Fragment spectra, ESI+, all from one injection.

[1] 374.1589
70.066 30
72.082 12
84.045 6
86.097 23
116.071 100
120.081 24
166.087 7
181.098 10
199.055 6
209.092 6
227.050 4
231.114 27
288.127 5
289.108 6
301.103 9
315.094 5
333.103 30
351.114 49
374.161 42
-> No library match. No confident formula. Fragments with one fitting formula: 120.081 C8H10N+, 116.071 C5H10NO2+, 86.097 C5H12N+, 84.045 C4H6NO+, 72.082 C4H10N+, 70.066 C4H8N+. Retention 526 s.

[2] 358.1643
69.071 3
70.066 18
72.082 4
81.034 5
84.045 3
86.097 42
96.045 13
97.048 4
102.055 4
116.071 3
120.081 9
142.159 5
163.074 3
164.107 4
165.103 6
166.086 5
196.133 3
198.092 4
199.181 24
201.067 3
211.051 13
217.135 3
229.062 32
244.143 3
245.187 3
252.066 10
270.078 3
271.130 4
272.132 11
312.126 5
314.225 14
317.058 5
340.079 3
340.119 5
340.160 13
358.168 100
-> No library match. No confident formula. Fragments with one fitting formula: 165.103 C9H13N2O+, 142.159 C9H20N+, 120.081 C8H10N+, 116.071 C5H10NO2+, 102.055 C4H8NO2+, 96.045 C5H6NO+, 86.097 C5H12N+, 84.045 C4H6NO+, 81.034 C5H5O+, 72.082 C4H10N+, 70.066 C4H8N+, 69.071 C5H9+. Retention 526 s.

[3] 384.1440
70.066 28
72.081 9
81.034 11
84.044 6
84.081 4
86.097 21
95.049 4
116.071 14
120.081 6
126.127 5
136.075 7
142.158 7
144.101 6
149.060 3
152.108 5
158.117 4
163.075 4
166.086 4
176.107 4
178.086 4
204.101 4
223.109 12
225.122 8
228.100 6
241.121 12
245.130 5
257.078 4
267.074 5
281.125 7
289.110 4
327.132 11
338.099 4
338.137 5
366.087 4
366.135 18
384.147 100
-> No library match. No confident formula. Precursor loses H2O to 366.135. Fragments with one fitting formula: 152.108 C9H14NO+, 116.071 C5H10NO2+, 95.049 C6H7O+, 86.097 C5H12N+, 84.081 C5H10N+, 84.044 C4H6NO+, 81.034 C5H5O+, 72.081 C4H10N+, 70.066 C4H8N+. Retention 527 s.

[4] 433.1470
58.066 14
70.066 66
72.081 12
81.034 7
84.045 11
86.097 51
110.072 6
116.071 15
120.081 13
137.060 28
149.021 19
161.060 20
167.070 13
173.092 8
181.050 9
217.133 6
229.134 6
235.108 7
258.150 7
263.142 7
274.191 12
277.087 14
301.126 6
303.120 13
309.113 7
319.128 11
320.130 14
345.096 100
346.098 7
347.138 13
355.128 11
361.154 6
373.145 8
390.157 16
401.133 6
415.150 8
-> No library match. No confident formula. Fragments with one fitting formula: 173.092 C7H13N2O3+, 137.060 C8H9O2+, 120.081 C8H10N+, 116.071 C5H10NO2+, 110.072 C5H8N3+, 86.097 C5H12N+, 84.045 C4H6NO+, 81.034 C5H5O+, 72.081 C4H10N+, 70.066 C4H8N+, 58.066 C3H8N+. Retention 527 s.

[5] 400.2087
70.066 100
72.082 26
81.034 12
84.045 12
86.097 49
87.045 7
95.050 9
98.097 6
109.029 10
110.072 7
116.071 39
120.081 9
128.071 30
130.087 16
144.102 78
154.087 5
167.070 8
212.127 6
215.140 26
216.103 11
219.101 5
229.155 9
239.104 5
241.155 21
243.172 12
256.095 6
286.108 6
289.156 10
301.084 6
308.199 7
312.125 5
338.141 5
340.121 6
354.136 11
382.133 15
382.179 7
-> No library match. No confident formula. Fragments with one fitting formula: 154.087 C8H12NO2+, 144.102 C7H14NO2+, 130.087 C6H12NO2+, 128.071 C6H10NO2+, 120.081 C8H10N+, 116.071 C5H10NO2+, 110.072 C5H8N3+, 109.029 C6H5O2+, 98.097 C6H12N+, 95.050 C6H7O+, 87.045 C4H7O2+, 86.097 C5H12N+, 84.045 C4H6NO+, 81.034 C5H5O+, 72.082 C4H10N+, 70.066 C4H8N+. Retention 527 s.

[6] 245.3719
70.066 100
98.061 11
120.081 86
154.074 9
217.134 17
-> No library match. No confident formula. Retention 527 s.

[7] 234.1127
56.966 6
81.034 5 C5H5O+ (loss of C8H11NO2)
86.097 7 C5H12N+ (loss of C8H4O3)
105.070 9 C8H9+ (loss of C5H7NO3)
108.045 4 C6H6NO+ (loss of C7H10O2)
109.029 8 C6H5O2+ (loss of C7H11NO)
110.060 5 C6H8NO+ (loss of C7H8O2)
120.081 16 C8H10N+ (loss of C5H6O3)
132.082 6 C9H10N+ (loss of C4H6O3)
135.045 6 C8H7O2+ (loss of C5H9NO)
136.076 5 C8H10NO+ (loss of C5H6O2)
160.077 9 C10H10NO+ (loss of C3H6O2)
161.061 4 C10H9O2+ (loss of C3H7NO)
163.040 8 C9H7O3+ (loss of C4H9N)
166.051 5 C8H8NO3+ (loss of C5H8)
172.062 6
174.092 4 C11H12NO+ (loss of C2H4O2)
175.076 8 C11H11O2+ (loss of C2H5NO)
177.023 4
178.087 10 C10H12NO2+ (loss of C3H4O)
188.071 18 C11H10NO2+ (loss of C2H6O)
188.108 11 C12H14NO+ (loss of CH2O2)
189.055 10 C11H9O3+ (loss of C2H7N)
192.066 5 C10H10NO3+ (loss of C3H6)
192.103 5 C11H14NO2+ (loss of C2H2O)
192.995 11
206.047 5
206.082 8 C11H12NO3+ (loss of C2H4)
206.118 7 C12H16NO2+ (loss of CO)
207.114 8
216.066 25
216.103 32 C13H14NO2+ (loss of H2O)
216.124 10
217.051 10
217.100 6
234.114 100 C13H16NO3+ (precursor)
-> Tentative composition C13H16NO3+. Retention 527 s.

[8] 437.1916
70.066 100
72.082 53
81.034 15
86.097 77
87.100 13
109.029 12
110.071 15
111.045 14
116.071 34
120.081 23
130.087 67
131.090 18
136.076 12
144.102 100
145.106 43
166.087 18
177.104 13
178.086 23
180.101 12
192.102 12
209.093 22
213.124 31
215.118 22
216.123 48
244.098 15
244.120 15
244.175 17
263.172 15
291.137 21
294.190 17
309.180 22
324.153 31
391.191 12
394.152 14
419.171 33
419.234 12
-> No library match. No confident formula. Fragments with one fitting formula: 144.102 C7H14NO2+, 130.087 C6H12NO2+, 120.081 C8H10N+, 116.071 C5H10NO2+, 111.045 C6H7O2+, 110.071 C5H8N3+, 109.029 C6H5O2+, 86.097 C5H12N+, 81.034 C5H5O+, 72.082 C4H10N+, 70.066 C4H8N+. Retention 527 s.

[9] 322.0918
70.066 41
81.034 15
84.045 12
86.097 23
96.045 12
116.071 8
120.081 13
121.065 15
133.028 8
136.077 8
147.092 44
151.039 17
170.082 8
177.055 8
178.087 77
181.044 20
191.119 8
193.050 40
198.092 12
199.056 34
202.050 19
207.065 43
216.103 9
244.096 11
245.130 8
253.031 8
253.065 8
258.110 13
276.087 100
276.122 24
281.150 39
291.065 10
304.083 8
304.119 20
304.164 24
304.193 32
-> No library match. No confident formula. Precursor loses CH2O2 to 276.087, C5H7NO3 to 193.050. Fragments with one fitting formula: 170.082 C8H12NO3+, 147.092 C9H11N2+, 121.065 C8H9O+, 120.081 C8H10N+, 116.071 C5H10NO2+, 96.045 C5H6NO+, 86.097 C5H12N+, 84.045 C4H6NO+, 81.034 C5H5O+, 70.066 C4H8N+. Retention 527 s.

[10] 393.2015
70.066 18 C4H8N+
72.082 84 C4H10N+
86.097 100 C5H12N+
120.082 7 C8H10N+
166.087 9 C9H12NO2+
181.098 12 C9H13N2O2+
209.092 15 C10H13N2O3+ (loss of C10H16O3)
234.161 5
273.124 7 C15H17N2O3+ (loss of C5H12O3)
319.157 4
347.155 5
351.155 5
375.152 6
393.202 21 C20H29N2O6+ (precursor)
-> Tentative composition C20H29N2O6+. Retention 527 s.

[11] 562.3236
70.066 68 C4H8N+
72.081 14 C4H10N+
81.034 9 C5H5O+
86.097 27 C5H12N+
116.071 16 C5H10NO2+
120.082 8 C8H10N+
127.039 6 C6H7O3+
136.076 7 C8H10NO+
155.082 5 C7H11N2O2+
168.081 5 C12H10N+
177.055 5 C10H9O3+
178.087 6 C10H12NO2+
182.081 5
213.123 7
220.780 8
222.076 6
229.156 5 C11H21N2O3+
249.161 100 C14H21N2O2+
256.095 5
277.156 22 C15H21N2O3+
277.190 6
284.125 9 C12H18N3O5+
286.177 9 C13H24N3O4+
306.139 9
353.130 5
449.241 6 C22H33N4O6+ (loss of C6H11NO)
562.318 16
-> Tentative composition C28H44N5O7+. Retention 527 s.

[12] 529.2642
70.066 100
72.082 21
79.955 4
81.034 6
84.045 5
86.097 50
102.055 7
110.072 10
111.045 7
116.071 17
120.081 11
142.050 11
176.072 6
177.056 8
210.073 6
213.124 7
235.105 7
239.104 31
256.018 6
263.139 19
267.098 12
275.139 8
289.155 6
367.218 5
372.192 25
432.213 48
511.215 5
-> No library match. No confident formula. Fragments with one fitting formula: 142.050 C6H8NO3+, 120.081 C8H10N+, 116.071 C5H10NO2+, 111.045 C6H7O2+, 110.072 C5H8N3+, 102.055 C4H8NO2+, 86.097 C5H12N+, 84.045 C4H6NO+, 81.034 C5H5O+, 70.066 C4H8N+. Retention 527 s.

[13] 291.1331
70.066 12 C4H8N+
81.034 15 C5H5O+
98.061 88 C5H8NO+ (loss of C10H11NO3)
109.029 29 C6H5O2+ (loss of C9H14N2O2)
120.081 7 C8H10N+ (loss of C7H9NO4)
124.040 30 C6H6NO2+ (loss of C9H13NO2)
126.055 61 C6H8NO2+ (loss of C9H11NO2)
144.102 6 C7H14NO2+ (loss of C8H5NO2)
151.076 7 C9H11O2+ (loss of C6H8N2O2)
158.061 66 C10H8NO+ (loss of C5H11NO3)
163.075 4 C10H11O2+ (loss of C5H8N2O2)
172.076 10 C11H10NO+ (loss of C4H9NO3)
177.023 9
178.087 5 C10H12NO2+ (loss of C5H7NO2)
180.049 4
186.056 96 C11H8NO2+ (loss of C4H11NO2)
186.091 15 C12H12NO+ (loss of C3H7NO3)
189.055 9 C11H9O3+ (loss of C4H10N2O)
196.076 18 C13H10NO+ (loss of C2H9NO3)
201.103 21 C12H13N2O+ (loss of C3H6O3)
210.092 7 C14H12NO+ (loss of CH7NO3)
214.087 100 C13H12NO2+ (loss of C2H7NO2)
223.028 10
228.103 10 C14H14NO2+ (loss of CH5NO2)
232.098 11 C13H14NO3+ (loss of C2H5NO)
238.087 23 C15H12NO2+ (loss of 2 H2O + NH3)
244.098 5 C14H14NO3+ (loss of CH5NO)
245.128 9
246.113 16 C14H16NO3+ (loss of CH3NO)
249.075 4
256.097 57 C15H14NO3+ (loss of H2O + NH3)
273.125 6 C15H17N2O3+ (loss of H2O)
274.108 21 C15H16NO4+ (loss of NH3)
291.135 15 C15H19N2O4+ (precursor)
-> Tentative composition C15H19N2O4+. This scan alone may not settle the call. Retention 527 s.

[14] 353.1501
69.071 6 C5H9+
70.066 8 C4H8N+
72.082 4 C4H10N+
81.034 5 C5H5O+
84.045 7 C4H6NO+
86.097 65 C5H12N+
102.056 4 C4H8NO2+
109.029 4 C6H5O2+
109.053 4
110.061 6 C6H8NO+
112.076 4 C6H10NO+
126.055 80 C6H8NO2+
130.087 12 C6H12NO2+
132.103 16 C6H14NO2+
140.034 4 C6H6NO3+
177.023 7
178.086 4 C10H12NO2+ (loss of C10H9NO2)
182.155 6
194.081 5
194.117 4 C11H16NO2+ (loss of C9H5NO2)
195.077 4 C9H11N2O3+ (loss of C11H10O)
197.130 4
198.092 6 C13H12NO+ (loss of C7H9NO3)
208.097 4
222.076 7
239.102 4
240.082 9 C18H10N+ (loss of C2H11NO4)
244.098 22 C14H14NO3+ (loss of C6H7NO)
275.141 4
307.144 40
313.105 18
330.163 10
335.158 12
335.216 39
336.123 5
353.153 100 C20H21N2O4+ (precursor)
-> Tentative composition C20H21N2O4+. This scan alone may not settle the call. Retention 527 s.

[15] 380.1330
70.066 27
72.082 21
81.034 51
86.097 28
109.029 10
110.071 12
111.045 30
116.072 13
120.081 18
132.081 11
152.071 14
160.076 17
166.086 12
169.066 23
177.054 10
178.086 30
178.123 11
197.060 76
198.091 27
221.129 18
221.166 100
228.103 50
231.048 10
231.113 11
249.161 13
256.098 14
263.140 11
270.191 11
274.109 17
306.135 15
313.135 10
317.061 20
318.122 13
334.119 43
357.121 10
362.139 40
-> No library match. No confident formula. Precursor loses C2H2O3 to 306.135, C8H13NO5 to 177.054. Fragments with one fitting formula: 152.071 C8H10NO2+, 132.081 C9H10N+, 120.081 C8H10N+, 116.072 C5H10NO2+, 111.045 C6H7O2+, 110.071 C5H8N3+, 109.029 C6H5O2+, 86.097 C5H12N+, 81.034 C5H5O+, 72.082 C4H10N+. Retention 527 s.

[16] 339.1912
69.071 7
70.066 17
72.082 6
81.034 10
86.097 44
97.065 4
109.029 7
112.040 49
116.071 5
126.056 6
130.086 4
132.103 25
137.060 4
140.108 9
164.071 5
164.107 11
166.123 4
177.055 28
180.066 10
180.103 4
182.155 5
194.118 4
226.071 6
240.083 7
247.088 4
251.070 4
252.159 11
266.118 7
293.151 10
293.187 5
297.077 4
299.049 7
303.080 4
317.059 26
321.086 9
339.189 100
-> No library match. Ranked ion formulas (unconfirmed): C17H27N2O5+ (69% of fragment height). The first would be C17H26N2O5 as [M+H]+. If C17H27N2O5+: fragment formulas: 293.187 C16H25N2O3+, 293.151 C15H21N2O4+, 226.071 C10H12NO5+, 194.118 C11H16NO2+, 182.155 C11H20NO+, 180.103 C10H14NO2+, 180.066 C9H10NO3+, 177.055 C10H9O3+, 166.123 C10H16NO+, 164.107 C10H14NO+, 164.071 C9H10NO2+, 140.108 C8H14NO+, 137.060 C8H9O2+, 132.103 C6H14NO2+, 130.086 C6H12NO2+, 126.056 C6H8NO2+, 116.071 C5H10NO2+, 112.040 C5H6NO2+, 109.029 C6H5O2+, 97.065 C6H9O+, 86.097 C5H12N+, 81.034 C5H5O+, 72.082 C4H10N+, 70.066 C4H8N+, 69.071 C5H9+. Precursor loses CH2O2 to 293.187, C2H6O to 293.151. Retention 527 s.

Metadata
Source given for the study: cereal vinegar sediment (food)
Mass spectrometer: Q Exactive HF-X
Sample: method: positive mode, HSS T3, Q Exactive HF-X; material: cereal vinegar sediment; extract: 80% methanol
Dataset: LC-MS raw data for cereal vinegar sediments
